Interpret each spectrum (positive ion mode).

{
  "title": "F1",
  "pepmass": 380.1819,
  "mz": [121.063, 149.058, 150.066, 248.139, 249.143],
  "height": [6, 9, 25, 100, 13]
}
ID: Neutral losses: C5H8O4 to 248.139. Likely CCCCCC(=O)Cc1cnc2ccn(C3OC(CO)C(O)C3O)c(=O)n12 (C18H25N3O6, [M+H]+). Likely class: Pyrimidine nucleosides. Eluted at 179 s.
Structure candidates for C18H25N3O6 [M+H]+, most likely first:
- 76% CCCCCC(=O)Cc1cnc2ccn(C3OC(CO)C(O)C3O)c(=O)n12
- 24% something else

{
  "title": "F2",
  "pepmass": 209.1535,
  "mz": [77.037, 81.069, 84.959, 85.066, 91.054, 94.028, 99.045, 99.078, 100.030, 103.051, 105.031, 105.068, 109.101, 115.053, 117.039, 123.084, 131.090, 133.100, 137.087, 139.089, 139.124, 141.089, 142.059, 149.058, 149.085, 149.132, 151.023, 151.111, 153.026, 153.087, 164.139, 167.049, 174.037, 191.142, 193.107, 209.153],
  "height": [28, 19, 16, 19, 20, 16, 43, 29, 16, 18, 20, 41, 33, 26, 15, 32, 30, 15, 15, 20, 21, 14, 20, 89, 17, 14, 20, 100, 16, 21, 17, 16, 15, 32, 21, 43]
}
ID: Neutral losses: H2O to 191.142, C2H4O2 to 149.132. Composition C13H21O2+; not identified further. Much of the strong signal is not assigned to this ion. Eluted at 180 s.

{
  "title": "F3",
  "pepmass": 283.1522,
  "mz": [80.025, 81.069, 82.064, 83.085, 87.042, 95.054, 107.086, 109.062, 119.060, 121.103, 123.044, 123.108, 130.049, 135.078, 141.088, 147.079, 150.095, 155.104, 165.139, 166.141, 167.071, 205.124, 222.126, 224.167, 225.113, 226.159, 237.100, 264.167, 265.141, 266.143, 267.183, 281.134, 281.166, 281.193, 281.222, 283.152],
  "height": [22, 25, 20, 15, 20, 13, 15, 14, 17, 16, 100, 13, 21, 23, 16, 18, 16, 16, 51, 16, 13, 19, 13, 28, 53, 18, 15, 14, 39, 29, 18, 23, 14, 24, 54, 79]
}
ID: Neutral losses: H2O to 265.141. Low-mass fragments fit 123.044 C7H7O2+, 119.060 C7H7N2+, 83.085 C6H11+. No confident formula. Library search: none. Eluted at 176 s.

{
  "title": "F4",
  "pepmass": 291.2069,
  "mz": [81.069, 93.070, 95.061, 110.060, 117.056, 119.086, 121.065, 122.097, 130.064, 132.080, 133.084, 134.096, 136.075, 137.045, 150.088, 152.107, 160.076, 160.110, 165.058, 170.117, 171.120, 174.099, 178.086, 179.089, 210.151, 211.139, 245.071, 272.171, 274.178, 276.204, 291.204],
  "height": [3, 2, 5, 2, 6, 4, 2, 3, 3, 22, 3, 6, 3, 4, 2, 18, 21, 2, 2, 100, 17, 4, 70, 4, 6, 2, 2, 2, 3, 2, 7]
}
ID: Best ion formula, uncertain: C17H27N2O2+. Eluted at 181 s.

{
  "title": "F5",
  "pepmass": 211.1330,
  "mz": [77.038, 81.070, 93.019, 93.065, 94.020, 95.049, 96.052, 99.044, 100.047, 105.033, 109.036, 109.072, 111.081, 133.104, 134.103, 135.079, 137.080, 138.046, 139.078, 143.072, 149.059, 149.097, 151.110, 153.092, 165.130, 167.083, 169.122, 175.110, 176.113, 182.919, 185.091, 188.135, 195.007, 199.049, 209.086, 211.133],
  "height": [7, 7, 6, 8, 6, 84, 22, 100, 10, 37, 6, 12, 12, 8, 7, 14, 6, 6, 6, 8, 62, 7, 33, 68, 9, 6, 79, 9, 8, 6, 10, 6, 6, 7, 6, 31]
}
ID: Neutral losses: C2H2O to 169.122. C12H19O3+; most likely C12H18O3 as [M+H]+. No structure assigned. This scan alone may not settle the call. Eluted at 168 s.
Structure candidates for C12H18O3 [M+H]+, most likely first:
- 10% CC(=O)C=CC1C2(C)CC(O)CC1(C)O2
- 90% something else

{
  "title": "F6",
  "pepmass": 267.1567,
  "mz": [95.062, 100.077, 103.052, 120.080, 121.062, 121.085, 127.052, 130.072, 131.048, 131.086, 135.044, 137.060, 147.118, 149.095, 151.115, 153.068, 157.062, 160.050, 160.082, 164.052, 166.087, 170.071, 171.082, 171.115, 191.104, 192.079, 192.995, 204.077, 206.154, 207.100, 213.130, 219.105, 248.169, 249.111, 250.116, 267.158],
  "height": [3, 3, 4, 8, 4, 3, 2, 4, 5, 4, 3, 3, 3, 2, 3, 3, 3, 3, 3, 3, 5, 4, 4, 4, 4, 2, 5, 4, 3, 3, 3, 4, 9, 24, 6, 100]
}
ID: Low-mass fragments fit 120.080 C8H10N+. No confident formula. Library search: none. Eluted at 173 s.

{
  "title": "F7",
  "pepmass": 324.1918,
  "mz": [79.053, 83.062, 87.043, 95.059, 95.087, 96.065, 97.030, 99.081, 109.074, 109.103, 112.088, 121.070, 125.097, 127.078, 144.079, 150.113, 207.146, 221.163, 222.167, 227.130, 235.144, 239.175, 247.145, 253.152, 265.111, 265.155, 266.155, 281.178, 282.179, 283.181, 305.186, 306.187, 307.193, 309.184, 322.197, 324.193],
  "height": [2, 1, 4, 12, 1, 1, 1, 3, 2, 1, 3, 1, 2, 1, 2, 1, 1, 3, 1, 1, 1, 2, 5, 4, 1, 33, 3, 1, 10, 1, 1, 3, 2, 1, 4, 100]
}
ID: Low-mass fragments fit 99.081 C6H11O+, 87.043 C4H7O2+. No confident formula. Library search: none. Eluted at 172 s.

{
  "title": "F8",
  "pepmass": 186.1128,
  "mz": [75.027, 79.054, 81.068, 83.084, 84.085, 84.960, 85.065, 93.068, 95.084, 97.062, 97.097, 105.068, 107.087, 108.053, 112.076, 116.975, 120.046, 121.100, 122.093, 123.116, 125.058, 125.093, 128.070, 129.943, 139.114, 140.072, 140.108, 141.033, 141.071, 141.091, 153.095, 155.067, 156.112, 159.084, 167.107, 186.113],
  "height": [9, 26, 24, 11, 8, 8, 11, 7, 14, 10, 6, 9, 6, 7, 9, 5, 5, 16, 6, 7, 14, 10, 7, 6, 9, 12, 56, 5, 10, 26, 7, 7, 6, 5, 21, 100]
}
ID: Neutral losses: CH3NO to 141.091, CH2O2 to 140.108, C2H6O to 140.072. Composition C9H16NO3+; not identified further. Eluted at 174 s.

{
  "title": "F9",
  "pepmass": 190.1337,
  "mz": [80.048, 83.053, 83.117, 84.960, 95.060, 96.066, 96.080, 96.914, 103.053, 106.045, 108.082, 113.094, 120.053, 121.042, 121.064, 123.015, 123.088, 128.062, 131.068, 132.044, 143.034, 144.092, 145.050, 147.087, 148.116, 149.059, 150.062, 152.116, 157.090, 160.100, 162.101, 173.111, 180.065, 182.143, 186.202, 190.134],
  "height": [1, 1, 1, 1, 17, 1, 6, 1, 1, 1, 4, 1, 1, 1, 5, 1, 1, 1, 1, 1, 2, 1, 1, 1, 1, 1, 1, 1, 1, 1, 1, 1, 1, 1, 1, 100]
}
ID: C11H16N3+; most likely C11H15N3 as [M+H]+. No structure assigned. Eluted at 169 s.
Structure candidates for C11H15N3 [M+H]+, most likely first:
- 4% 3-pyridin-3-yl-3,8-diazabicyclo[3.2.1]octane, c1cncc(N2CC3CCC(C2)N3)c1
- 4% 6-pyrazin-2-yl-1-azabicyclo[3.2.1]octane, c1cnc(C2CN3CCCC2C3)cn1
- 3% 7-(5-methylpyrazin-2-yl)-1-azabicyclo[2.2.1]heptane, Cc1cnc(C2C3CCN2CC3)cn1
- 89% something else

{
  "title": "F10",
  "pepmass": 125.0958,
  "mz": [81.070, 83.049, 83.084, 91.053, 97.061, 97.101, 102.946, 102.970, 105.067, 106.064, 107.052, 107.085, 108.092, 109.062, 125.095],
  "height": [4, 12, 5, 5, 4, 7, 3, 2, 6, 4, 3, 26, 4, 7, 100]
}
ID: Neutral losses: H2O to 107.085, CO to 97.101, C3H6 to 83.049. C8H13O+; most likely C8H12O as [M+H]+. No structure assigned. This scan alone may not settle the call. Eluted at 173 s.
Structure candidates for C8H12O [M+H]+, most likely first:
- 10% 2,4-dimethylcyclohex-2-en-1-one, CC1=CC(C)CCC1=O
- 6% 3,4-dimethylcyclohex-2-en-1-one, CC1=CC(=O)CCC1C
- 3% 1-(5-methylcyclopenten-1-yl)ethanone, CC(=O)C1=CCCC1C
- 3% 2,3-Dimethyl-2-cyclohexen-1-one, CC1=C(C)C(=O)CCC1
- 78% something else

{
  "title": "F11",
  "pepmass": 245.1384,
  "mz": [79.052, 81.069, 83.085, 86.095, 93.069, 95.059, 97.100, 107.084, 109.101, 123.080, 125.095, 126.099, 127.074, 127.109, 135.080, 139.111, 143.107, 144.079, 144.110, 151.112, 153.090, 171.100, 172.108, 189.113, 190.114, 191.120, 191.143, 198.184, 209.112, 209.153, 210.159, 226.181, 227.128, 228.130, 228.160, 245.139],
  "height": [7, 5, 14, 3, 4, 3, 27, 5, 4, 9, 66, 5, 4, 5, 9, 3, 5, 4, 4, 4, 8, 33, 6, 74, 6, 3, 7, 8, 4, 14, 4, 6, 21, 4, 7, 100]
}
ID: Neutral losses: H2O to 227.128, C6H10O5 to 83.085. Composition C12H21O5+; not identified further. This scan alone may not settle the call. Eluted at 175 s.

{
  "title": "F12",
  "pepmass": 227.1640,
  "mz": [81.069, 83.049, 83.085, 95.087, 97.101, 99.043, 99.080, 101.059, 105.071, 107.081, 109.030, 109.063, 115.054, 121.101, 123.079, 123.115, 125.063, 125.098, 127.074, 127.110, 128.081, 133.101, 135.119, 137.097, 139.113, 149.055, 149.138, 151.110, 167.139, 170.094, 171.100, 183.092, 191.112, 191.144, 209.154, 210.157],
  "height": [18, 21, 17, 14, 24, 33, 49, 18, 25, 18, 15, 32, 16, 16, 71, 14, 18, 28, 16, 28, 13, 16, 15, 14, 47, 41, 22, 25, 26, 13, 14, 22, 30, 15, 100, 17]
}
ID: Neutral losses: H2O to 209.154. Composition C13H23O3+; not identified further. Eluted at 176 s.

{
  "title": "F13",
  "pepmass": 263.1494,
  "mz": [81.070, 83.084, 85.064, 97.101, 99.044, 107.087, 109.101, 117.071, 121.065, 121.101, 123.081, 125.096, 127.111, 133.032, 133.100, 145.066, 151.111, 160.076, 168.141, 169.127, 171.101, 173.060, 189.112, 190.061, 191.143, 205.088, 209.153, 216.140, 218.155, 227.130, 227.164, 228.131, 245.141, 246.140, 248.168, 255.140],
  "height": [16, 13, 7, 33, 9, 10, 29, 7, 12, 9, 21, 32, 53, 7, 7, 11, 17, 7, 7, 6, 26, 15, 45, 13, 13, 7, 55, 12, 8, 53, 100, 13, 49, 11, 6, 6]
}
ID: C12H23O6+; most likely C12H22O6 as [M+H]+. No structure assigned. Eluted at 177 s.

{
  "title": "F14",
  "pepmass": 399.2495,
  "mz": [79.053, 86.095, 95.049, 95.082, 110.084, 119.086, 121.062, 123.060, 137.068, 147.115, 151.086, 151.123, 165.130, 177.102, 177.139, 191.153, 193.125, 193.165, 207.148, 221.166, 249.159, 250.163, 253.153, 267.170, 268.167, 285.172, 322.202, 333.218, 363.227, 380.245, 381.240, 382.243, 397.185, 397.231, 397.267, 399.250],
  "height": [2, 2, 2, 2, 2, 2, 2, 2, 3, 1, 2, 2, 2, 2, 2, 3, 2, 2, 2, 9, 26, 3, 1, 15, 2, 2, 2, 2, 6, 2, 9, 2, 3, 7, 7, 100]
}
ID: Neutral losses: H2O to 381.240, 2 H2O to 363.227. Best ion formula, uncertain: C20H35N2O6+. Eluted at 175 s.

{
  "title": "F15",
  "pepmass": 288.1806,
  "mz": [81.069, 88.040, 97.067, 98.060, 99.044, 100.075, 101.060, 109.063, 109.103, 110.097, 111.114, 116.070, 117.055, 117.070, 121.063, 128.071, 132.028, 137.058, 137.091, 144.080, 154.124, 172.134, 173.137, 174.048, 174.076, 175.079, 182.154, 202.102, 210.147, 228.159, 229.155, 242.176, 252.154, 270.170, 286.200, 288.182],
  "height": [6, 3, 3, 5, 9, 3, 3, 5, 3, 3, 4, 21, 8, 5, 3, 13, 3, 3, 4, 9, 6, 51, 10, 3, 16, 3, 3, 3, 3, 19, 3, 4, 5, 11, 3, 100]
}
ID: Neutral losses: H2O to 270.170, C2H4O2 to 228.159. Low-mass fragments fit 174.076 C7H12NO4+, 116.070 C5H10NO2+, 99.044 C5H7O2+. Formula candidates: C14H26NO5+, score 0.91. If right, neutral C14H25NO5, [M+H]+. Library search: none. Eluted at 174 s.

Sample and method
Species: Homo sapiens
Acquired on: maXis
Study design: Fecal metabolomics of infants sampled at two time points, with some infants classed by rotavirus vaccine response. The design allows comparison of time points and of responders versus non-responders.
Sample metadata: recent antibiotic use: <1 month; material: stool; extract: ethanol extraction
Project: CMI - UVA Fecal Metabolomics 10.11.2018
